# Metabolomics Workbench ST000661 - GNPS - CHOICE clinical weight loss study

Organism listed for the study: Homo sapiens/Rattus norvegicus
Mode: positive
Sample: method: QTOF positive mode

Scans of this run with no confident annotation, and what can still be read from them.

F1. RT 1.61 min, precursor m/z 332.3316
> 58.0689 : 32
> 91.0557 : 111
> 240.2681 : 193 (C16H34N+ (loss of C7H8))
> 332.3312 : 999 (C23H42N+ precursor)
-> Likely Benzyl-dimethyl-tetradecylammonium, CCCCCCCCCCCCCC[N+](C)(C)Cc1ccccc1 or a close isomer (C23H42N, [M]+). Likely class: Benzene and substituted derivatives. A better scan would help confirm this. Confidence 0.84.
Structure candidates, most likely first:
Benzyl-dimethyl-tetradecylammonium, CCCCCCCCCCCCCC[N+](C)(C)Cc1ccccc1 as [M]+ 40%
N-benzyl-14-methylpentadecan-1-amine, CC(C)CCCCCCCCCCCCCNCc1ccccc1 as [M+H]+ 6%
N-benzylhexadecan-1-amine, CCCCCCCCCCCCCCCCNCc1ccccc1 as [M+H]+ 3%
not listed 51%

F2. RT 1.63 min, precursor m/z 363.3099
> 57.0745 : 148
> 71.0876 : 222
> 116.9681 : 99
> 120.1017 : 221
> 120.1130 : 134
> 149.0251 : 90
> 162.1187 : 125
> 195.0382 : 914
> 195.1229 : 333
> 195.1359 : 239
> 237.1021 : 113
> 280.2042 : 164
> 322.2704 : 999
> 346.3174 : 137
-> Ion formula probably C20H43O5+. A better scan would help confirm this.

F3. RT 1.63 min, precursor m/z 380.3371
> 89.0617 : 69
> 133.0868 : 54
> 195.1225 : 196 (C8H19O5+)
> 363.3112 : 999 (C20H43O5+ (loss of NH3))
> 380.3358 : 224 (C20H46NO5+ precursor)
-> Likely 3,6,9,12-Tetraoxatetracosan-1-ol, CCCCCCCCCCCCOCCOCCOCCOCCO or a close isomer (C20H42O5, [M+NH4]+). Likely class: Organooxygen compounds. Confidence 0.74.
Structure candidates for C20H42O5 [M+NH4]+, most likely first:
3,6,9,12-Tetraoxatetracosan-1-ol, CCCCCCCCCCCCOCCOCCOCCOCCO 74%
2-[2-[2-[2-(9-methylundecoxy)ethoxy]ethoxy]ethoxy]ethanol, CCC(C)CCCCCCCCOCCOCCOCCOCCO 3%
2-[2-[2-[2-(10-methylundecoxy)ethoxy]ethoxy]ethoxy]ethanol, CC(C)CCCCCCCCCOCCOCCOCCOCCO 3%
not listed 20%

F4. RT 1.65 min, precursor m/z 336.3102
> 57.0746 : 59
> 71.0879 : 47
> 89.0612 : 102
> 133.0864 : 75
> 151.0964 : 296 (C6H15O4+)
> 319.2831 : 999 (C18H39O4+ (loss of NH3))
> 336.3096 : 237 (C18H42NO4+ precursor)
-> [M+NH4]+ of C18H38O4; a weak lead is Triethylene Glycol Monododecyl Ether, CCCCCCCCCCCCOCCOCCOCCO or something close to it. Confidence 0.66.
Structure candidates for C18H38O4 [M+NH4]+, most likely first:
Triethylene Glycol Monododecyl Ether, CCCCCCCCCCCCOCCOCCOCCO 66%
2-[2-[2-(10-methylundecoxy)ethoxy]ethoxy]ethanol, CC(C)CCCCCCCCCOCCOCCOCCO 7%
2-[2-[2-(3-methylundecoxy)ethoxy]ethoxy]ethanol, CCCCCCCCC(C)CCOCCOCCOCCO 4%
2-[2-[2-(9-methylundecoxy)ethoxy]ethoxy]ethanol, CCC(C)CCCCCCCCOCCOCCOCCO 4%
not listed 19%

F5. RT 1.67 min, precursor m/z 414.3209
> 85.1063 : 44
> 89.0633 : 76
> 104.0532 : 105
> 121.0655 : 173 (C8H9O+)
> 133.0338 : 154
> 150.0584 : 415
> 165.0926 : 120
> 177.1138 : 72
> 271.1540 : 999 (C14H23O5+)
> 293.0072 : 152
> 293.1786 : 168
> 294.1815 : 210
> 366.2980 : 308
> 397.2949 : 828 (C23H41O5+ (loss of NH3))
-> Likely formula C23H40O5 ([M+NH4]+, ion C23H44NO5+). A better scan would help confirm this. Confidence 0.89.
Structure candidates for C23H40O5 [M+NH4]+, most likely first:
CCCCCCC(C)(C)c1ccc(OCCOCCOCCOCCO)cc1 37%
nonoxynol 4, CCCCCCCCCc1ccc(OCCOCCOCCOCCO)cc1 9%
not listed 54%

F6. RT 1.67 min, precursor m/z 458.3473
> 89.0640 : 35
> 121.0636 : 103
> 133.0850 : 62
> 165.0924 : 107
> 177.1089 : 36
> 209.1148 : 32
> 247.2048 : 70 (C17H27O+)
> 291.2325 : 53
> 315.1825 : 377 (C16H27O6+)
> 415.2306 : 82
> 423.3006 : 37
> 441.3199 : 795 (C25H45O6+ (loss of NH3))
> 458.3472 : 999 (C25H48NO6+ precursor)
-> [M+NH4]+ of C25H44O6; a weak lead is CCCCCCC(C)(C)c1ccc(OCCOCCOCCOCCOCCO)cc1 or something close to it. Likely class: Benzene and substituted derivatives. Confidence 0.52.
Structure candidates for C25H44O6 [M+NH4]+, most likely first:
CCCCCCC(C)(C)c1ccc(OCCOCCOCCOCCOCCO)cc1 40%
CCCCCCCCCc1ccc(OCCOCCOCCOCCOCCO)cc1 12%
CCC(C)CCC(CC)c1ccc(OCCOCCOCCOCCOCCO)cc1 3%
not listed 45%

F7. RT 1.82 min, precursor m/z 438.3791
> 59.0656 : 44
> 89.0610 : 41
> 133.0859 : 98
> 149.0245 : 70
> 239.1471 : 277
> 421.3531 : 999 (C23H49O6+ (loss of NH3))
> 438.3772 : 726 (C23H52NO6+ precursor)
-> Likely formula C23H48O6 ([M+NH4]+, ion C23H52NO6+). A better scan would help confirm this. Confidence 0.92.
Structure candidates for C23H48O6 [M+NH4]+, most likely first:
2-[2-[2-[2-(2-tridecoxyethoxy)ethoxy]ethoxy]ethoxy]ethanol, CCCCCCCCCCCCCOCCOCCOCCOCCOCCO 12%
CC(C)CCCCCCCCCCOCCOCCOCCOCCOCCO 8%
CCCCCCCCCCC(C)COCCOCCOCCOCCOCCO (in silico) 3%
not listed 77%

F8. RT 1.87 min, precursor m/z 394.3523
> 133.0859 : 66
> 195.1217 : 170
> 377.3256 : 999 (C21H45O5+ (loss of NH3))
> 394.3524 : 197 (C21H48NO5+ precursor)
-> Ion formula probably C21H48NO5+. The call may need more than this one scan. Confidence 0.76.
Structure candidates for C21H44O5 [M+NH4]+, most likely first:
2-[2-[2-(2-tridecoxyethoxy)ethoxy]ethoxy]ethanol, CCCCCCCCCCCCCOCCOCCOCCOCCO 11%
not listed 89%
